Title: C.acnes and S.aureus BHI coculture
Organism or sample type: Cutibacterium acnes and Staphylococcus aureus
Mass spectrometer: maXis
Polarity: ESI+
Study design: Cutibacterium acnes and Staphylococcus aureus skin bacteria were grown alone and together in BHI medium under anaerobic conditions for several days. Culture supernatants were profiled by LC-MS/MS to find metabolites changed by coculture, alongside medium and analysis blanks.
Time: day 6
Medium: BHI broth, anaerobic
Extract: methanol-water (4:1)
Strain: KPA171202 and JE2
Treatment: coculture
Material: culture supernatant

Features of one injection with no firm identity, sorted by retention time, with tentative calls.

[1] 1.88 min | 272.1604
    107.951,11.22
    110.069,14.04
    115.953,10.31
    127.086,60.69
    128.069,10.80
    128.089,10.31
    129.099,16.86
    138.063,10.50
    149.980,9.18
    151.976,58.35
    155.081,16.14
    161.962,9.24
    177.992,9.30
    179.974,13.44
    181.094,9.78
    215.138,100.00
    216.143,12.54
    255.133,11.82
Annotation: Ion C12H22N3O4+, likely [M+H]+ of C12H21N3O4; structure open. A better scan would help confirm this. (p = 0.78).
Ranked candidates for C12H21N3O4 [M+H]+: Gly-Pro-Val, CC(C)C(NC(=O)C1CCCN1C(=O)CN)C(=O)O (0.14); none of these (0.86)

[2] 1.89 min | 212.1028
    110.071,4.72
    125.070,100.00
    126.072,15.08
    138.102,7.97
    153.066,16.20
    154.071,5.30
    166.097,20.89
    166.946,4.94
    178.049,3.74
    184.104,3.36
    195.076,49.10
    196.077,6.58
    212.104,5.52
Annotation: Ion C9H14N3O3+, likely [M+H]+ of C9H13N3O3; structure open. A better scan would help confirm this. (p = 0.90)

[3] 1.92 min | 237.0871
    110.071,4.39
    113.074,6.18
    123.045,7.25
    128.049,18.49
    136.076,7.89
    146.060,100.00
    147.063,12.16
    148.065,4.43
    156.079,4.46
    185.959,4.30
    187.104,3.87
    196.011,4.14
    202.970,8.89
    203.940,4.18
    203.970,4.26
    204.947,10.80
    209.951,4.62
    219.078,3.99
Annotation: Ion C11H13N2O4+, likely [M+H]+ of C11H12N2O4; structure open. (p = 0.80).
Ranked candidates for C11H12N2O4 [M+H]+: Formylkynurenine, NC(CC(=O)c1ccccc1NC=O)C(=O)O (0.26); 3-(3-hydroxy-2-oxo-2,3-dihydro-1H-indol-3-yl)-alanine, NC(CC1(O)C(=O)Nc2ccccc21)C(=O)O (0.07); none of these (0.67)

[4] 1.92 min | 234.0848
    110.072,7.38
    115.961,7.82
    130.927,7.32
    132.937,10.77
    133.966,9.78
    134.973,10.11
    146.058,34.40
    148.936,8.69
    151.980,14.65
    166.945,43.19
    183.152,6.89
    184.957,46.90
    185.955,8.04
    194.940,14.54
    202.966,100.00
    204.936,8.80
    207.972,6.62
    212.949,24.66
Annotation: Reads as inorganic or metal-containing ion. (p = 0.80)

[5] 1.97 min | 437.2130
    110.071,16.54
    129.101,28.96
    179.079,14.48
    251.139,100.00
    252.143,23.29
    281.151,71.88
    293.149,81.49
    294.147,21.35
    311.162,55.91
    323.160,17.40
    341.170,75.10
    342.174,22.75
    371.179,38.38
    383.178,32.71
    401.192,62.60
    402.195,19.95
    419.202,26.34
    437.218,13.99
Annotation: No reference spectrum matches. No formula scored well. Mass differences fit H2O to 419.202. Fragments with one fitting formula: 129.101 C6H13N2O+.

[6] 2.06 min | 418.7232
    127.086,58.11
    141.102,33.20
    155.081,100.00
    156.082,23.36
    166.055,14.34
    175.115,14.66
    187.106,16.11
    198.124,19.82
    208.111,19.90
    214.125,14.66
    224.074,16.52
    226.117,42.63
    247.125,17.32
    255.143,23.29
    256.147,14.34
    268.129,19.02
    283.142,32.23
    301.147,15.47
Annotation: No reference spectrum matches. No formula scored well. Fragments with one fitting formula: 155.081 C7H11N2O2+, 141.102 C7H13N2O+, 127.086 C6H11N2O+.

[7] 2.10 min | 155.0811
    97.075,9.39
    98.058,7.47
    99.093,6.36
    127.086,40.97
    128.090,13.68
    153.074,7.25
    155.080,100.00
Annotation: [M+H]+ of C7H10N2O2; a weak lead is Cyclo-prolylglycine, O=C1NCC(=O)N2CCCC12 or something close to it. Class: Carboxylic acids and derivatives. A better scan would help confirm this. (p = 0.63).
Ranked candidates for C7H10N2O2 [M+H]+: Cyclo-prolylglycine, O=C1NCC(=O)N2CCCC12 (0.63); 1-prop-2-enylpiperazine-2,5-dione, C=CCN1CC(=O)NCC1=O (0.16); 4-prop-2-enylpiperazine-2,6-dione, C=CCN1CC(=O)NC(=O)C1 (0.04); none of these (0.17)

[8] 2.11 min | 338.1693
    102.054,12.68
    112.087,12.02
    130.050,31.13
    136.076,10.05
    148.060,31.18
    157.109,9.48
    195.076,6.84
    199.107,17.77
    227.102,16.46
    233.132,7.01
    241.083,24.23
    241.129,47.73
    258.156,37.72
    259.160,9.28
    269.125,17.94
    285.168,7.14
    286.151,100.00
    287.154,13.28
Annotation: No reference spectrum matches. No formula scored well. Fragments with one fitting formula: 136.076 C8H10NO+, 130.050 C5H8NO3+, 102.054 C4H8NO2+.

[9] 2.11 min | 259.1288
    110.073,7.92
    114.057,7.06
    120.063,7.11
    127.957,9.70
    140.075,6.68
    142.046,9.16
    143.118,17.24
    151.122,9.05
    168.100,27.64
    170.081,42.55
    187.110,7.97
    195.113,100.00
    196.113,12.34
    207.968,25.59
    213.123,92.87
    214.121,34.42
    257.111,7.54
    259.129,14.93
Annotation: Assigned ions: 213.123 C10H17N2O3+, 170.081 C8H12NO3+, 168.100 C9H14NO2+, 143.118 C7H15N2O+. Ion formula probably C11H19N2O5+. (p = 0.61)

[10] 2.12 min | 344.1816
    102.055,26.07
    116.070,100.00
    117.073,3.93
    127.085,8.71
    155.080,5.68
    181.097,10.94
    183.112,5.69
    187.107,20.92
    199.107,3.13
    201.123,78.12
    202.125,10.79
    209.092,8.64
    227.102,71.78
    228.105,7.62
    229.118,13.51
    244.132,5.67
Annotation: Ion formula probably C15H26N3O6+. (p = 0.87)

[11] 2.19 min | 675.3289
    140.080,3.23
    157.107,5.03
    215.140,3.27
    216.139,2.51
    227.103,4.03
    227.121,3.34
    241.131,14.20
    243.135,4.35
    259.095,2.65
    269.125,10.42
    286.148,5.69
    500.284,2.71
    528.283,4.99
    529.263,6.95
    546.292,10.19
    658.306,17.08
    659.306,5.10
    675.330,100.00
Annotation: Assigned ions: 286.148 C10H24NO8+, 269.125 C12H13N8+, 227.103 C11H11N6+. Ion C27H47N8O12+, likely [M+H]+ of C27H46N8O12; structure open. (p = 0.84).
Ranked candidates for C27H46N8O12 [M+H]+: CC(C)CC(NC(=O)C(CCC(=O)O)NC(=O)C(N)CCCN=C(N)N)C(=O)NC(CCC(=O)O)C(=O)NC(CCC(=O)O)C(=O)O (0.16); CCC(C)C(NC(=O)C(CCC(=O)O)NC(=O)C(N)CCCNC(=N)N)C(=O)NC(CCC(=O)O)C(=O)NC(CCC(=O)O)C(=O)O (in silico) (0.05); none of these (0.79)

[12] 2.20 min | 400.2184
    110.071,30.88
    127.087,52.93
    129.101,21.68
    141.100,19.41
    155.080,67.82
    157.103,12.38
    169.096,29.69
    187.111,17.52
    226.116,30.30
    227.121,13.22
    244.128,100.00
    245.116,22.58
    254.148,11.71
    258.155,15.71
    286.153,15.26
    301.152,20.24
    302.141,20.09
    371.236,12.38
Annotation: Ion formula probably C17H30N5O6+. (p = 0.65).
Ranked candidates for C17H29N5O6 [M+H]+: CC(NC(=O)C1CCCN1C(=O)CNC(=O)C(N)C(C)C)C(=O)NCC(=O)O (in silico) (0.17); none of these (0.83)

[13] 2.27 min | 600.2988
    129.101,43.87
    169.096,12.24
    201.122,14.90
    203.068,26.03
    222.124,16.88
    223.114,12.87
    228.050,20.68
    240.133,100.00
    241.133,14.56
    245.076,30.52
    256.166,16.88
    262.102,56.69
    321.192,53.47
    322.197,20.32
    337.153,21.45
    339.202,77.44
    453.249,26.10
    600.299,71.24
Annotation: Ion C25H42N7O10+, likely [M+H]+ of C25H41N7O10; structure open. A better scan would help confirm this. (p = 0.89).
Ranked candidates for C25H41N7O10 [M+H]+: CC(C)C(NC(=O)C(CCCCN)NC(=O)C1CCC(=O)N1)C(=O)NC(CC(N)=O)C(=O)NC(CCC(=O)O)C(=O)O (in silico) (0.12); none of these (0.88)

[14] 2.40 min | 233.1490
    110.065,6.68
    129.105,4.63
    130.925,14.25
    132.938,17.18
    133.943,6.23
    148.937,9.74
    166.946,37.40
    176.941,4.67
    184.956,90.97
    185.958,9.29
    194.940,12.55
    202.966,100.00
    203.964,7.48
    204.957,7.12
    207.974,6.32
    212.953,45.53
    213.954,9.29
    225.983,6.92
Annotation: Reads as inorganic or metal-containing ion. (p = 0.80)

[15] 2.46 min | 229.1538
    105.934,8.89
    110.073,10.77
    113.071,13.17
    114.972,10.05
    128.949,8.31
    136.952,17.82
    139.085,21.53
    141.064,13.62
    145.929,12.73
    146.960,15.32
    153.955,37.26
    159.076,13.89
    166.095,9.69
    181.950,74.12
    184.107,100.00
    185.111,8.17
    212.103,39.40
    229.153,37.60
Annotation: Ion formula C11H21N2O3+; adduct and structure open. May be an in-source fragment. Much of the strong signal is not assigned to this ion.

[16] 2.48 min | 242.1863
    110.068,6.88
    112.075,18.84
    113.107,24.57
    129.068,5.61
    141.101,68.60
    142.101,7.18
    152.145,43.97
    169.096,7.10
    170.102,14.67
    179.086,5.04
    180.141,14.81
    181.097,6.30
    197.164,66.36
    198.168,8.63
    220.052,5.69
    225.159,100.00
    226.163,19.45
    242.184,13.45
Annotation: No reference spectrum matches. Tentative formulas, best first: C12H24N3O2+ (47% of fragment height). If right, neutral C12H23N3O2, [M+H]+. Mass differences fit NH3 to 225.159, CH3NO to 197.164. Fragments with one fitting formula: 169.096 C8H13N2O2+, 113.107 C6H13N2+, 112.075 C6H10NO+.

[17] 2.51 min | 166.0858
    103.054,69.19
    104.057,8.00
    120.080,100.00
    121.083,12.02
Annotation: Fragments: 120.080 C8H10N+, 103.054 C8H7+. [M+H]+ of C9H11NO2; probably Phenylalanine, NC(Cc1ccccc1)C(=O)O or a near isomer. (p = 0.73).
Ranked candidates for C9H11NO2 [M+H]+: Phenylalanine, NC(Cc1ccccc1)C(=O)O (0.46); none of these (0.54)

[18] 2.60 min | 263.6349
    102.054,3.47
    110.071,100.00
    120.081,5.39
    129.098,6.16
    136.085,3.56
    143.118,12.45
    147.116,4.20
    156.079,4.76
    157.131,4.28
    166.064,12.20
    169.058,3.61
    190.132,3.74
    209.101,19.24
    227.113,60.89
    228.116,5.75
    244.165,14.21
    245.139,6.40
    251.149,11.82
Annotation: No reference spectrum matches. No formula scored well.

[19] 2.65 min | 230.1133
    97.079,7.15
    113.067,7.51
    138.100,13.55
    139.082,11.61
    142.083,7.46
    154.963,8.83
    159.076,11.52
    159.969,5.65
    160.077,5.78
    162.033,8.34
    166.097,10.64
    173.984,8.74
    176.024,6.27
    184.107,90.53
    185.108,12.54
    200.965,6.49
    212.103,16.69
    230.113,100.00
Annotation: Ion formula probably C9H16N3O4+. A better scan would help confirm this. (p = 0.86)

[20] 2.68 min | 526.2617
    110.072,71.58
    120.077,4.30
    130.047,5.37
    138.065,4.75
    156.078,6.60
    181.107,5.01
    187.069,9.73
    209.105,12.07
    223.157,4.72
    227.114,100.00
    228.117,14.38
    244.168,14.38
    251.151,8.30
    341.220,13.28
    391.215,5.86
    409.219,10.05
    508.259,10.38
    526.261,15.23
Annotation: [M+H]+ of C22H35N7O8; a weak lead is CC(C)CC(NC(=O)CNC(=O)C(N)CCC(=O)O)C(=O)NC(Cc1cnc[nH]1)C(=O)NC(C)C(=O)O or something close to it. (p = 0.52).
Ranked candidates for C22H35N7O8 [M+H]+: CC(C)CC(NC(=O)CNC(=O)C(N)CCC(=O)O)C(=O)NC(Cc1cnc[nH]1)C(=O)NC(C)C(=O)O (0.24); CCC(C)C(NC(=O)CNC(=O)C(N)CCC(=O)O)C(=O)NC(Cc1cnc[nH]1)C(=O)NC(C)C(=O)O (in silico) (0.03); none of these (0.73)

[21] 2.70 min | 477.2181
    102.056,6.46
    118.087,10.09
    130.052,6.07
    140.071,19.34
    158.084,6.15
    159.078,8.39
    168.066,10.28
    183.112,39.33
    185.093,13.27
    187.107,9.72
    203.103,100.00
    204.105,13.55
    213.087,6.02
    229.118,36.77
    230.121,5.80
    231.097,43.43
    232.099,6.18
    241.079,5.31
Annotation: Ion C19H33N4O10+, likely [M+H]+ of C19H32N4O10; structure open. (p = 0.97).
Ranked candidates for C19H32N4O10 [M+H]+: CC(C)C(NC(=O)C(CCC(=O)O)NC(=O)C(CCC(=O)O)NC(=O)C(N)C(C)O)C(=O)O (in silico) (0.14); none of these (0.86)

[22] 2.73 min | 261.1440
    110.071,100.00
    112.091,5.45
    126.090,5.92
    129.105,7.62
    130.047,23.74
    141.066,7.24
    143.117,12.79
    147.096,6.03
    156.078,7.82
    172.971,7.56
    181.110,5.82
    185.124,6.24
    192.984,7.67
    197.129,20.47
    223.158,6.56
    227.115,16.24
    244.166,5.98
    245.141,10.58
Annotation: Ion formula probably C11H21N2O5+. A better scan would help confirm this. Much of the strong signal is not assigned to this ion.

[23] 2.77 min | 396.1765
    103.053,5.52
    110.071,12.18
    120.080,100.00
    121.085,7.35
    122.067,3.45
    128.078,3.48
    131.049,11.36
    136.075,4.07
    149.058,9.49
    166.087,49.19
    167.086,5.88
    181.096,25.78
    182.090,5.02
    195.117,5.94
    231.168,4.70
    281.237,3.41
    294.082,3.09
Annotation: Ion C18H26N3O7+, likely [M+H]+ of C18H25N3O7; structure open. (p = 0.81)

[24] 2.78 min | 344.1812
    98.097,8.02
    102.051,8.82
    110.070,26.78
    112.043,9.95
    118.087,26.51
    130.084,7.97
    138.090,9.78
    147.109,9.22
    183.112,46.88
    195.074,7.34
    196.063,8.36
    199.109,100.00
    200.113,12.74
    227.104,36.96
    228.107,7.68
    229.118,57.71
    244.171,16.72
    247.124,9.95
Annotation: Ion C15H26N3O6+, likely [M+H]+ of C15H25N3O6; structure open. Class: Carboxylic acids and derivatives. (p = 0.87)

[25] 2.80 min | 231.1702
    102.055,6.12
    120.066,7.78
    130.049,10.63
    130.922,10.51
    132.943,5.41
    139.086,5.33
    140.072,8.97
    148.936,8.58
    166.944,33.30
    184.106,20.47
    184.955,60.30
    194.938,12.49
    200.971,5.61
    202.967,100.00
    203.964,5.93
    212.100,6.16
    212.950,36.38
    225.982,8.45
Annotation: Reads as inorganic or metal-containing ion. (p = 0.80)
